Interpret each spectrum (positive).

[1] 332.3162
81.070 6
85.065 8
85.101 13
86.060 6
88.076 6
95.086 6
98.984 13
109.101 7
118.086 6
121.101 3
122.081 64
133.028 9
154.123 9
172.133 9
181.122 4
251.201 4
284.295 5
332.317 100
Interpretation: Best ion formula, uncertain: C19H42NO3+. Confidence 0.67. Observed at 9.6 min.
Annotated peaks: 332.317 C19H42NO3+ (precursor) | 284.295 C18H38NO+ loss of CH4O2 | 172.133 C9H18NO2+ | 154.123 C9H16NO+ | 122.081 C4H12NO3+ | 121.101 C9H13+ | 118.086 C5H12NO2+ | 109.101 C8H13+ | 95.086 C7H11+ | 88.076 C4H10NO+ | 86.060 C4H8NO+ | 85.101 C6H13+ | 85.065 C5H9O+ | 81.070 C6H9+

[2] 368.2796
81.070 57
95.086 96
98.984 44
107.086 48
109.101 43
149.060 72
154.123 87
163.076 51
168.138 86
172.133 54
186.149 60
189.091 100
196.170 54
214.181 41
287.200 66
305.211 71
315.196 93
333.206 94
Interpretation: Best ion formula, uncertain: C21H38NO4+. Confidence 0.89. Observed at 9.5 min.
Annotated peaks: 305.211 C19H29O3+ loss of C2H9NO | 287.200 C19H27O2+ loss of C2H11NO2 | 214.181 C12H24NO2+ | 196.170 C12H22NO+ | 189.091 C12H13O2+ | 186.149 C10H20NO2+ | 172.133 C9H18NO2+ | 168.138 C10H18NO+ | 163.076 C10H11O2+ | 154.123 C9H16NO+ | 149.060 C9H9O2+ | 109.101 C8H13+ | 107.086 C8H11+ | 95.086 C7H11+ | 81.070 C6H9+

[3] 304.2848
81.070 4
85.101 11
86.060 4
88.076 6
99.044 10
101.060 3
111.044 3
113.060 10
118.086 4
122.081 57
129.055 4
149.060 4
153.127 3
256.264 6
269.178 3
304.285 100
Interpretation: Best ion formula, uncertain: C17H38NO3+. Confidence 0.55. Observed at 8.7 min.
Annotated peaks: 304.285 C17H38NO3+ (precursor) | 256.264 C16H34NO+ loss of CH4O2 | 153.127 C10H17O+ | 122.081 C4H12NO3+ | 118.086 C5H12NO2+ | 113.060 C6H9O2+ | 101.060 C5H9O2+ | 99.044 C5H7O2+ | 88.076 C4H10NO+ | 86.060 C4H8NO+ | 85.101 C6H13+ | 81.070 C6H9+
Chance of each structure for C17H37NO3 [M+H]+: N,N-bis(2-hydroxyethyl)tridecan-1-amine oxide, CCCCCCCCCCCCC[N+]([O-])(CCO)CCO: 0.44 | not listed: 0.56

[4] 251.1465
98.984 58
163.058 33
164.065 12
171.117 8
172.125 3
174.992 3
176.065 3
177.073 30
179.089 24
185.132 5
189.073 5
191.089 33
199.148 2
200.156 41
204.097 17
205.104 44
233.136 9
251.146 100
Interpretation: Best ion formula, uncertain: C15H23OS+. Confidence 0.87. Observed at 9.4 min.
Annotated peaks: 251.146 C15H23OS+ (precursor) | 233.136 C15H21S+ loss of H2O | 205.104 C13H17S+ loss of C2H6O | 204.097 C13H16S+• | 200.156 C15H20+• | 199.148 C15H19+ loss of H4OS | 191.089 C12H15S+ loss of C3H8O | 189.073 C12H13S+ loss of C3H10O | 185.132 C14H17+ loss of CH6OS | 179.089 C11H15S+ loss of C4H8O | 177.073 C11H13S+ loss of C4H10O | 171.117 C13H15+ loss of C2H8OS | 164.065 C10H12S+• | 163.058 C10H11S+ loss of C5H12O

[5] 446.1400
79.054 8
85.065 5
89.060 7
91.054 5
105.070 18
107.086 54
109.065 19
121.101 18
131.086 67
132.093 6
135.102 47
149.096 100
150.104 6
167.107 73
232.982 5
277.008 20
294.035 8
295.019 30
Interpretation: Low-mass fragments fit 167.107 C10H15O2+, 149.096 C10H13O+, 135.102 C6H15O3+, 131.086 C10H11+, 121.101 C9H13+, 109.065 C7H9O+, 107.086 C8H11+, 105.070 C8H9+, 91.054 C7H7+, 89.060 C4H9O2+, 85.065 C5H9O+, 79.054 C6H7+. Observed at 9.6 min.

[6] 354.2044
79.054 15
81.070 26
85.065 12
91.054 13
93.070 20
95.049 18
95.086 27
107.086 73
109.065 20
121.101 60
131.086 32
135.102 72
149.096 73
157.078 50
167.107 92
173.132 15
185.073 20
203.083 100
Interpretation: Best ion formula, uncertain: C20H29NNaO3+. This ion alone may not settle the call. Confidence 0.78. Observed at 8.8 min.
Annotated peaks: 173.132 C13H17+ | 167.107 C10H15O2+ | 149.096 C10H13O+ | 135.102 C6H15O3+ | 131.086 C10H11+ | 121.101 C9H13+ | 109.065 C7H9O+ | 107.086 C8H11+ | 95.086 C7H11+ | 95.049 C6H7O+ | 93.070 C7H9+ | 91.054 C7H7+ | 85.065 C5H9O+ | 81.070 C6H9+ | 79.054 C6H7+

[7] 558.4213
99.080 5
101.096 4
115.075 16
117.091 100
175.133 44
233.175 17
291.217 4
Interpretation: Tentatively PPG (9), CC(O)COC(C)COC(C)COC(C)COC(C)COC(C)COC(C)COC(C)COC(C)CO (C27H56O10, [M+NH4]+). Likely class: Organooxygen compounds. Confidence 0.67. Observed at 8.6 min.
Annotated peaks: 291.217 C15H31O5+ | 233.175 C12H25O4+ | 175.133 C9H19O3+ | 117.091 C6H13O2+ | 115.075 C6H11O2+ | 101.096 C6H13O+ | 99.080 C6H11O+
Chance of each structure for C27H56O10 [M+NH4]+: PPG (9), CC(O)COC(C)COC(C)COC(C)COC(C)COC(C)COC(C)COC(C)COC(C)CO: 0.67 | not listed: 0.33

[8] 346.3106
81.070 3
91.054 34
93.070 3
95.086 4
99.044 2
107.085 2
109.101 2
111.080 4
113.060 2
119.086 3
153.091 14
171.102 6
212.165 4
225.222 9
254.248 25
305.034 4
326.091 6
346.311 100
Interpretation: Tentatively CC(=O)CCCCCCCCCCCC[N+](C)(C)Cc1ccccc1 or a related isomer (C23H40NO, [M]+). Confidence 0.62. Observed at 8.8 min.
Annotated peaks: 346.311 C23H40NO+ (precursor) | 254.248 C16H32NO+ loss of C7H8 | 225.222 C15H29O+ | 119.086 C9H11+ | 111.080 C7H11O+ | 109.101 C8H13+ | 107.085 C8H11+ | 95.086 C7H11+ | 93.070 C7H9+ | 91.054 C7H7+ | 81.070 C6H9+
Chance of each structure for C23H40NO [M]+: CC(=O)CCCCCCCCCCCC[N+](C)(C)Cc1ccccc1: 0.62 | not listed: 0.38

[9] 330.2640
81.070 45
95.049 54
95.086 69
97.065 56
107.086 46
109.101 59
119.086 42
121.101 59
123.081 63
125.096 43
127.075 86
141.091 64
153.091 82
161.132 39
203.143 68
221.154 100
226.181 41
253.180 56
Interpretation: Best ion formula, uncertain: C18H36NO4+. A better scan would help confirm this. Confidence 0.87. Observed at 8.9 min.
Annotated peaks: 253.180 C15H25O3+ loss of C3H11NO | 226.181 C13H24NO2+ | 161.132 C12H17+ | 153.091 C9H13O2+ | 141.091 C8H13O2+ | 127.075 C7H11O2+ | 125.096 C8H13O+ | 123.081 C8H11O+ | 121.101 C9H13+ | 119.086 C9H11+ | 109.101 C8H13+ | 107.086 C8H11+ | 97.065 C6H9O+ | 95.086 C7H11+ | 95.049 C6H7O+ | 81.070 C6H9+

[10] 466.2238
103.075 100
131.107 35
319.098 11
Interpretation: Low-mass fragments fit 131.107 C7H15O2+, 103.075 C5H11O2+. Ranked ion formulas (unconfirmed): C22H37NNaO6S+ (score 0.13, explains 100%). Observed at 8.8 min.

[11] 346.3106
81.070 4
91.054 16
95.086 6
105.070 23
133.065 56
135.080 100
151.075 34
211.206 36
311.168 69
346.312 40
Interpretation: Best ion formula, uncertain: C23H40NO+. Confidence 0.75. Observed at 9.6 min.
Annotated peaks: 346.312 C23H40NO+ (precursor) | 211.206 C14H27O+ | 135.080 C9H11O+ | 133.065 C9H9O+ | 105.070 C8H9+ | 95.086 C7H11+ | 91.054 C7H7+ | 81.070 C6H9+

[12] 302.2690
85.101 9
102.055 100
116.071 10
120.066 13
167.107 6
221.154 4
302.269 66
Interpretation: [M+H]+ of C17H35NO3; probably CCCCCCCCCCCCCNC(C(=O)O)C(C)O or a near isomer. Confidence 0.80. Observed at 8.9 min.
Annotated peaks: 302.269 C17H36NO3+ (precursor) | 120.066 C4H10NO3+ | 116.071 C5H10NO2+ | 102.055 C4H8NO2+ | 85.101 C6H13+
Chance of each structure for C17H35NO3 [M+H]+: CCCCCCCCCCCCCNC(C(=O)O)C(C)O: 0.36 | not listed: 0.64

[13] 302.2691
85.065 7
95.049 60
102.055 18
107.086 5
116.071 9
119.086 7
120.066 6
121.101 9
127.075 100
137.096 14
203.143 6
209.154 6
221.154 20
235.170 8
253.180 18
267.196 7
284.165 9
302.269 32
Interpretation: [M+H]+ of C17H35NO3; probably CCCCCCCCCCCCCNC(C(=O)O)C(C)O or a near isomer. Confidence 0.72. Observed at 9.0 min.
Annotated peaks: 302.269 C17H36NO3+ (precursor) | 137.096 C9H13O+ | 127.075 C7H11O2+ | 121.101 C9H13+ | 120.066 C4H10NO3+ | 119.086 C9H11+ | 116.071 C5H10NO2+ | 107.086 C8H11+ | 102.055 C4H8NO2+ | 95.049 C6H7O+ | 85.065 C5H9O+
Chance of each structure for C17H35NO3 [M+H]+: CCCCCCCCCCCCCNC(C(=O)O)C(C)O: 0.21 | not listed: 0.79

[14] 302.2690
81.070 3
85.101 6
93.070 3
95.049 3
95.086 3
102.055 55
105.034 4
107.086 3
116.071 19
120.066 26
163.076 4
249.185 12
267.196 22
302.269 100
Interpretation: [M+H]+ of C17H35NO3; probably CCCCCCCCCCCCCNC(C(=O)O)C(C)O or a near isomer. Confidence 0.80. Observed at 9.2 min.
Annotated peaks: 302.269 C17H36NO3+ (precursor) | 120.066 C4H10NO3+ | 116.071 C5H10NO2+ | 107.086 C8H11+ | 102.055 C4H8NO2+ | 95.086 C7H11+ | 95.049 C6H7O+ | 93.070 C7H9+ | 85.101 C6H13+ | 81.070 C6H9+
Chance of each structure for C17H35NO3 [M+H]+: CCCCCCCCCCCCCNC(C(=O)O)C(C)O: 0.36 | not listed: 0.64

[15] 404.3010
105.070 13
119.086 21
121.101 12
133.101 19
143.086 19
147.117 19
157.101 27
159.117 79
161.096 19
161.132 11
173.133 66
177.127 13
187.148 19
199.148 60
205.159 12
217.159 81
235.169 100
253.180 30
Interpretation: Likely formula C21H38O6 ([M+NH4]+, ion C21H42NO6+). Confidence 0.77. Observed at 8.6 min.
Annotated peaks: 217.159 C15H21O+ | 205.159 C14H21O+ | 199.148 C15H19+ | 187.148 C14H19+ | 177.127 C12H17O+ | 173.133 C13H17+ | 161.132 C12H17+ | 161.096 C11H13O+ | 159.117 C12H15+ | 157.101 C12H13+ | 147.117 C11H15+ | 143.086 C11H11+ | 133.101 C10H13+ | 121.101 C9H13+ | 119.086 C9H11+ | 105.070 C8H9+

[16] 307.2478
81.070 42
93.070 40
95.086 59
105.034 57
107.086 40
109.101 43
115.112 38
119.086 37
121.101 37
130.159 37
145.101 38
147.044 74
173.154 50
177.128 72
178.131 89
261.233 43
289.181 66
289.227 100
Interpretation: Likely formula C16H34O5 ([M+H]+, ion C16H35O5+). A better scan would help confirm this. Confidence 0.84. Observed at 9.3 min.
Annotated peaks: 173.154 C10H21O2+ | 145.101 C11H13+ | 121.101 C9H13+ | 119.086 C9H11+ | 115.112 C7H15O+ | 109.101 C8H13+ | 107.086 C8H11+ | 95.086 C7H11+ | 93.070 C7H9+ | 81.070 C6H9+
Chance of each structure for C16H34O5 [M+H]+: CCCCOCC(C)OCC(C)OCC(C)OCC(C)O: 0.08 | 2-[2-[2-(2-butoxypropoxy)propoxy]propoxy]propan-1-ol, CCCCOC(C)COC(C)COC(C)COC(C)CO: 0.03 | not listed: 0.89

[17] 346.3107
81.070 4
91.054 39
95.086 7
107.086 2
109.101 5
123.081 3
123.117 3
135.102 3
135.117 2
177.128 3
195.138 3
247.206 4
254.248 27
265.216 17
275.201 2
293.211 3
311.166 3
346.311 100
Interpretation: Likely formula C23H40NO ([M]+, ion C23H40NO+). Confidence 0.84. Observed at 9.2 min.
Annotated peaks: 346.311 C23H40NO+ (precursor) | 254.248 C16H32NO+ loss of C7H8 | 247.206 C17H27O+ loss of C6H13N | 177.128 C12H17O+ | 135.117 C10H15+ | 123.117 C9H15+ | 123.081 C8H11O+ | 109.101 C8H13+ | 107.086 C8H11+ | 95.086 C7H11+ | 91.054 C7H7+ | 81.070 C6H9+
Chance of each structure for C23H40NO [M]+: CC(=O)CCCCCCCCCCCC[N+](C)(C)Cc1ccccc1: 0.37 | not listed: 0.63

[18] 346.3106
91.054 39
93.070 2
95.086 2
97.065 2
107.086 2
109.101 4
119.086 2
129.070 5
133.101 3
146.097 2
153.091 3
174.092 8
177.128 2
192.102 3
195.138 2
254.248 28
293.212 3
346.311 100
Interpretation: Tentatively CC(=O)CCCCCCCCCCCC[N+](C)(C)Cc1ccccc1 or a related isomer (C23H40NO, [M]+). Confidence 0.65. Observed at 8.9 min.
Annotated peaks: 346.311 C23H40NO+ (precursor) | 254.248 C16H32NO+ loss of C7H8 | 177.128 C12H17O+ | 146.097 C10H12N+ | 133.101 C10H13+ | 129.070 C10H9+ | 119.086 C9H11+ | 109.101 C8H13+ | 107.086 C8H11+ | 97.065 C6H9O+ | 95.086 C7H11+ | 93.070 C7H9+ | 91.054 C7H7+
Chance of each structure for C23H40NO [M]+: CC(=O)CCCCCCCCCCCC[N+](C)(C)Cc1ccccc1: 0.65 | not listed: 0.35

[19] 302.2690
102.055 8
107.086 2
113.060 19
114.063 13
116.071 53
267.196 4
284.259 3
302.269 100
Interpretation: [M+H]+ of C17H35NO3; probably CCCCCCCCCCCCCNC(C(=O)O)C(C)O or a near isomer. Confidence 0.78. Observed at 9.4 min.
Annotated peaks: 302.269 C17H36NO3+ (precursor) | 284.259 C17H34NO2+ loss of H2O | 116.071 C5H10NO2+ | 113.060 C6H9O2+ | 107.086 C8H11+ | 102.055 C4H8NO2+

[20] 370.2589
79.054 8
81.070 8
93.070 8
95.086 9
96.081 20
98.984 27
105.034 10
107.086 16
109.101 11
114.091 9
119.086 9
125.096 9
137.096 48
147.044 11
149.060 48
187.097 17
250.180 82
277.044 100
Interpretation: Best ion formula, uncertain: C20H36NO5+. Confidence 0.88. Observed at 9.5 min.
Annotated peaks: 250.180 C15H24NO2+ | 187.097 C9H15O4+ | 149.060 C9H9O2+ | 147.044 C9H7O2+ | 137.096 C9H13O+ | 125.096 C8H13O+ | 119.086 C9H11+ | 114.091 C6H12NO+ | 109.101 C8H13+ | 107.086 C8H11+ | 105.034 C7H5O+ | 96.081 C6H10N+ | 95.086 C7H11+ | 93.070 C7H9+ | 81.070 C6H9+ | 79.054 C6H7+

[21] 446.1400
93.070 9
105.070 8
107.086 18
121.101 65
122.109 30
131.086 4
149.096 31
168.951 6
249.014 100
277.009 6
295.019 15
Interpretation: Low-mass fragments fit 149.096 C10H13O+, 121.101 C9H13+, 107.086 C8H11+, 105.070 C8H9+, 93.070 C7H9+. Observed at 8.9 min.

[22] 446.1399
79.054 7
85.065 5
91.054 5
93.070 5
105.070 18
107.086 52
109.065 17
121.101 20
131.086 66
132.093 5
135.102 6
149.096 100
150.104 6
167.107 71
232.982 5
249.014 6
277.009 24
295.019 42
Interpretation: Low-mass fragments fit 167.107 C10H15O2+, 149.096 C10H13O+, 135.102 C6H15O3+, 131.086 C10H11+, 121.101 C9H13+, 109.065 C7H9O+, 107.086 C8H11+, 105.070 C8H9+, 79.054 C6H7+. Observed at 9.1 min.

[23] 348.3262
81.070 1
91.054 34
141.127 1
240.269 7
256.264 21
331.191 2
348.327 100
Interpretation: Likely formula C23H42NO ([M]+, ion C23H42NO+). Likely class: Benzene and substituted derivatives. Confidence 0.88. Observed at 9.2 min.
Annotated peaks: 348.327 C23H42NO+ (precursor) | 256.264 C16H34NO+ loss of C7H8 | 240.269 C16H34N+ | 141.127 C9H17O+ | 91.054 C7H7+ | 81.070 C6H9+
Chance of each structure for C23H42NO [M]+: CCCCCCCCCCCCC(O)C[N+](C)(C)Cc1ccccc1 (in silico): 0.11 | not listed: 0.89

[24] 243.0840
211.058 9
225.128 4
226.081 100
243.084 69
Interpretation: Likely formula C15H14OS ([M+H]+, ion C15H15OS+). Confidence 0.90. Observed at 9.3 min.
Annotated peaks: 243.084 C15H15OS+ (precursor) | 226.081 C15H14S+• | 211.058 C14H11S+ loss of CH4O
Chance of each structure for C15H14OS [M+H]+: 9,9-dimethylthioxanthene 10-oxide, CC1(C)c2ccccc2S(=O)c2ccccc21: 0.10 | 2,7-dimethyl-9H-thioxanthene 10-oxide, Cc1ccc2c(c1)Cc1cc(C)ccc1S2=O: 0.07 | 2-ethyl-8-methyldibenzothiophene 5-oxide, CCc1ccc2c(c1)-c1cc(C)ccc1S2=O: 0.04 | 1,2-dimethyl-9H-thioxanthene 10-oxide, Cc1ccc2c(c1C)Cc1ccccc1S2=O: 0.04 | not listed: 0.75

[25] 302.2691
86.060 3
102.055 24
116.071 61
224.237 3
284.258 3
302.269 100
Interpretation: [M+H]+ of C17H35NO3; probably CCCCCCCCCCCCCNC(C(=O)O)C(C)O or a near isomer. Confidence 0.73. Observed at 9.3 min.
Annotated peaks: 302.269 C17H36NO3+ (precursor) | 284.258 C17H34NO2+ loss of H2O | 224.237 C15H30N+ loss of C2H6O3 | 116.071 C5H10NO2+ | 102.055 C4H8NO2+ | 86.060 C4H8NO+
Chance of each structure for C17H35NO3 [M+H]+: CCCCCCCCCCCCCNC(C(=O)O)C(C)O: 0.73 | not listed: 0.27

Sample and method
Source given for the study: environmental samples
Instrument: Q Exactive
Study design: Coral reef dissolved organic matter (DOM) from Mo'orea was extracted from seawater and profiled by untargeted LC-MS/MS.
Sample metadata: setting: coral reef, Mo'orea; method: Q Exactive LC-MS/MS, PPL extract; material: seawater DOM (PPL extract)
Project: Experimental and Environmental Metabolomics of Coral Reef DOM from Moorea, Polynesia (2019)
